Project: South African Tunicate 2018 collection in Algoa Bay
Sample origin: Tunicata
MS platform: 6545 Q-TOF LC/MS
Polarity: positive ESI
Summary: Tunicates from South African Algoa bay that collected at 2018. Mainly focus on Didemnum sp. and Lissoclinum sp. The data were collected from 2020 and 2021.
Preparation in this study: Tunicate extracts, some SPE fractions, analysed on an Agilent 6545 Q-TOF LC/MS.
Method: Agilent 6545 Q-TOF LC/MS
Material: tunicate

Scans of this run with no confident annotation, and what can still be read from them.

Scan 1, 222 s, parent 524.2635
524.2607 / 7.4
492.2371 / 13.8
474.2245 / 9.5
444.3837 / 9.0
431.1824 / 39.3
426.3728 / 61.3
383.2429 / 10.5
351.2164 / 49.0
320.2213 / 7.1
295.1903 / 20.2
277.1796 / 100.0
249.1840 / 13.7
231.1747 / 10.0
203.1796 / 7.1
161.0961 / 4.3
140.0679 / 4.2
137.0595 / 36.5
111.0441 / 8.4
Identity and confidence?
Precursor loses CH4O to 492.2371, C2H8NO4P to 383.2429. Fragments with one fitting formula: 111.0441 C6H7O2+.

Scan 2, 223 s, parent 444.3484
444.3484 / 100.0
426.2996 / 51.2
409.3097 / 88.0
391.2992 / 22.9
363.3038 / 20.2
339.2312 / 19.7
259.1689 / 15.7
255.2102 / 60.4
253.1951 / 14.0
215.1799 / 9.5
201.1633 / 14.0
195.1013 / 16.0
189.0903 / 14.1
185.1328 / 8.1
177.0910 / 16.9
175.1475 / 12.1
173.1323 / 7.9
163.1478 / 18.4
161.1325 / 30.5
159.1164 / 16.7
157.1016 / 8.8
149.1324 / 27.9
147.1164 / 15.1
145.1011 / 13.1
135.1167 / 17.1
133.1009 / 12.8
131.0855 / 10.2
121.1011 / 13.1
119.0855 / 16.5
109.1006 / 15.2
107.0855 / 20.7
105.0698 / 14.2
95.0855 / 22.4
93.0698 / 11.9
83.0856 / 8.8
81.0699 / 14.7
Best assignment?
Best ion formula, uncertain: C28H46NO3+. This scan alone may not settle the call.
Fragment ions: m/z 81.0699 C6H9+; m/z 83.0856 C6H11+; m/z 93.0698 C7H9+; m/z 95.0855 C7H11+; m/z 105.0698 C8H9+; m/z 107.0855 C8H11+; m/z 109.1006 C8H13+; m/z 119.0855 C9H11+; m/z 121.1011 C9H13+; m/z 131.0855 C10H11+; m/z 133.1009 C10H13+; m/z 135.1167 C10H15+; m/z 145.1011 C11H13+; m/z 147.1164 C11H15+; m/z 149.1324 C11H17+; m/z 157.1016 C12H13+; m/z 159.1164 C12H15+; m/z 161.1325 C12H17+; m/z 163.1478 C12H19+; m/z 173.1323 C13H17+; m/z 175.1475 C13H19+; m/z 177.0910 C11H13O2+; m/z 185.1328 C14H17+; m/z 189.0903 C12H13O2+; m/z 195.1013 C11H15O3+; m/z 201.1633 C15H21+; m/z 215.1799 C16H23+; m/z 253.1951 C19H25+; m/z 255.2102 C19H27+; m/z 259.1689 C17H23O2+; m/z 363.3038 C27H39+; m/z 391.2992 C28H39O+; m/z 409.3097 C28H41O2+; m/z 444.3484 C28H46NO3+ precursor

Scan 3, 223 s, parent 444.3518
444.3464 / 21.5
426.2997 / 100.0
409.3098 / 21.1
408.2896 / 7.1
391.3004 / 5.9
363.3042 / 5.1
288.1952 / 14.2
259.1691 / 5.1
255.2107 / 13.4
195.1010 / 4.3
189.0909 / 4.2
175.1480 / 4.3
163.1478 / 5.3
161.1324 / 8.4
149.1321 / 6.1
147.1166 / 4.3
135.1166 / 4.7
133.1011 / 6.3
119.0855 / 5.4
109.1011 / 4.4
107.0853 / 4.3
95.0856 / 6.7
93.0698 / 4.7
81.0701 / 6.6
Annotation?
Fragments with one fitting formula: 163.1478 C12H19+, 161.1324 C12H17+, 149.1321 C11H17+, 133.1011 C10H13+, 119.0855 C9H11+, 95.0856 C7H11+, 81.0701 C6H9+.

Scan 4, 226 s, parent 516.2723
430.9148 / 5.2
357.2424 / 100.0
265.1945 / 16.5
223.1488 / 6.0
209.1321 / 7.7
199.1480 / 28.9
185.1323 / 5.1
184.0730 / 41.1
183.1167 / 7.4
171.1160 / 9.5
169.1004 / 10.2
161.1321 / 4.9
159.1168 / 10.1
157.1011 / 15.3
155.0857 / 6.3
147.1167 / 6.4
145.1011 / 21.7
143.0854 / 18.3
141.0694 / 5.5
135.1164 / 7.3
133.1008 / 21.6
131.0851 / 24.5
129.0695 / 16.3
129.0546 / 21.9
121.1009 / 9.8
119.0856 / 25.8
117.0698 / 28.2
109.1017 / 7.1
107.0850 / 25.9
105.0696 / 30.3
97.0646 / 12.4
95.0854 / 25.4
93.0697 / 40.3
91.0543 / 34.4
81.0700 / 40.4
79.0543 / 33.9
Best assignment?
Tentatively the lipid PE 20:4 (C25H42NO8P, [M+H]+). This ion alone may not settle the call.
Fragment ions: m/z 79.0543 C6H7+; m/z 81.0700 C6H9+; m/z 91.0543 C7H7+; m/z 93.0697 C7H9+; m/z 95.0854 C7H11+; m/z 97.0646 C6H9O+; m/z 105.0696 C8H9+; m/z 107.0850 C8H11+; m/z 109.1017 C8H13+; m/z 117.0698 C9H9+; m/z 119.0856 C9H11+; m/z 121.1009 C9H13+; m/z 129.0546 C6H9O3+; m/z 129.0695 C10H9+; m/z 131.0851 C10H11+; m/z 133.1008 C10H13+; m/z 135.1164 C10H15+; m/z 141.0694 C11H9+; m/z 143.0854 C11H11+; m/z 145.1011 C11H13+; m/z 147.1167 C11H15+; m/z 155.0857 C12H11+; m/z 157.1011 C12H13+; m/z 159.1168 C12H15+; m/z 161.1321 C12H17+; m/z 169.1004 C13H13+; m/z 171.1160 C13H15+; m/z 183.1167 C14H15+; m/z 184.0730 C5H15NO4P+; m/z 185.1323 C14H17+; m/z 199.1480 C15H19+; m/z 209.1321 C16H17+; m/z 223.1488 C17H19+; m/z 265.1945 C20H25+; m/z 357.2424 C23H33O3+

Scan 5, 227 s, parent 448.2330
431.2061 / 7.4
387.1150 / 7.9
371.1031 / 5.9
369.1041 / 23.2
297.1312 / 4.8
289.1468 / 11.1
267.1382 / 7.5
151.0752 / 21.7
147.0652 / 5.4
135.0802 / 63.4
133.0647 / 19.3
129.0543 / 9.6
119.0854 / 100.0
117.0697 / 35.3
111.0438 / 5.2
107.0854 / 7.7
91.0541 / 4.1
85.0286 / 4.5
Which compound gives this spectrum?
Ion C24H34NO7+, likely [M+NH4]+ of C24H30O7; structure open.
Fragment ions: m/z 85.0286 C4H5O2+; m/z 91.0541 C7H7+; m/z 107.0854 C8H11+; m/z 111.0438 C6H7O2+; m/z 117.0697 C9H9+; m/z 119.0854 C9H11+; m/z 129.0543 C6H9O3+; m/z 133.0647 C9H9O+; m/z 135.0802 C9H11O+; m/z 147.0652 C6H11O4+; m/z 151.0752 C9H11O2+; m/z 267.1382 C18H19O2+; m/z 431.2061 C24H31O7+

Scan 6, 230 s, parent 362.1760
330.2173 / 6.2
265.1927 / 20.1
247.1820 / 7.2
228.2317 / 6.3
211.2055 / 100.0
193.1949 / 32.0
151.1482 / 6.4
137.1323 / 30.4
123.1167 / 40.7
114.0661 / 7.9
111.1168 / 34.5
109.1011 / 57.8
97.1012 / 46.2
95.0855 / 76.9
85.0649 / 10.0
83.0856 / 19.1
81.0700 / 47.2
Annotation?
Fragments with one fitting formula: 151.1482 C11H19+, 137.1323 C10H17+, 123.1167 C9H15+, 114.0661 C4H8N3O+, 111.1168 C8H15+, 109.1011 C8H13+, 97.1012 C7H13+, 95.0855 C7H11+, 85.0649 C5H9O+, 83.0856 C6H11+, 81.0700 C6H9+.

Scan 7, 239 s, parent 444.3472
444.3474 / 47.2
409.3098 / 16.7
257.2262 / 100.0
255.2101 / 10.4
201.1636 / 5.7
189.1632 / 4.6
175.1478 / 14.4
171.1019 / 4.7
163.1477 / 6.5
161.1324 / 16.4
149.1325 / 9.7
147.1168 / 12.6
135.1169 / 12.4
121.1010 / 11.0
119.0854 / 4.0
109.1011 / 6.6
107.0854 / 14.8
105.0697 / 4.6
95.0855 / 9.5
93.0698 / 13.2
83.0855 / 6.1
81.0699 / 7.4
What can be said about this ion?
Best ion formula, uncertain: C28H46NO3+. This scan alone may not settle the call.
Fragment ions: m/z 81.0699 C6H9+; m/z 83.0855 C6H11+; m/z 93.0698 C7H9+; m/z 95.0855 C7H11+; m/z 105.0697 C8H9+; m/z 107.0854 C8H11+; m/z 109.1011 C8H13+; m/z 119.0854 C9H11+; m/z 121.1010 C9H13+; m/z 135.1169 C10H15+; m/z 147.1168 C11H15+; m/z 149.1325 C11H17+; m/z 161.1324 C12H17+; m/z 163.1477 C12H19+; m/z 171.1019 C9H15O3+; m/z 175.1478 C13H19+; m/z 189.1632 C14H21+; m/z 201.1636 C15H21+; m/z 255.2101 C19H27+; m/z 257.2262 C19H29+; m/z 409.3098 C28H41O2+; m/z 444.3474 C28H46NO3+ precursor

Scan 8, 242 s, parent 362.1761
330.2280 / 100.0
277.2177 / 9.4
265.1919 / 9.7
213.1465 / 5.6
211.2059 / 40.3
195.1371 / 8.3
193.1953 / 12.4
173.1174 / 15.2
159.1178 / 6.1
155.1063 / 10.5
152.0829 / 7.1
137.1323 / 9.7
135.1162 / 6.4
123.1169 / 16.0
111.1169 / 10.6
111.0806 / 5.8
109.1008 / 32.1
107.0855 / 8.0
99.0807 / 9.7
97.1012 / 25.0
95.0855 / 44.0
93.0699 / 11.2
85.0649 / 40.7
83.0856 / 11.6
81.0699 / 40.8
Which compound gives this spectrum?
Fragments with one fitting formula: 173.1174 C9H17O3+, 137.1323 C10H17+, 135.1162 C10H15+, 123.1169 C9H15+, 111.1169 C8H15+, 111.0806 C7H11O+, 109.1008 C8H13+, 107.0855 C8H11+, 99.0807 C6H11O+, 97.1012 C7H13+, 95.0855 C7H11+, 93.0699 C7H9+, 85.0649 C5H9O+, 83.0856 C6H11+, 81.0699 C6H9+.
